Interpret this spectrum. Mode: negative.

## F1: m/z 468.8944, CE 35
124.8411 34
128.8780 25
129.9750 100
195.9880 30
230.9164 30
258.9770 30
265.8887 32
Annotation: Likely inorganic or metal-containing ion. The spectrum may be mixed. Observed at 9 s.

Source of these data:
Organism: Homo sapiens
MS platform: Obitrap ID-X Tribrid
Study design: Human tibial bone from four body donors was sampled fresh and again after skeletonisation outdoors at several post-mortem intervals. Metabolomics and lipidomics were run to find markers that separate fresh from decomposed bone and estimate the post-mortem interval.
Sample metadata: time: 2-10 days (fresh, pre-placement); material: tibial bone; decomposition stage: Fresh; clinical group: deceased body donor; method: HILIC, negative ESI, metabolomics
Study: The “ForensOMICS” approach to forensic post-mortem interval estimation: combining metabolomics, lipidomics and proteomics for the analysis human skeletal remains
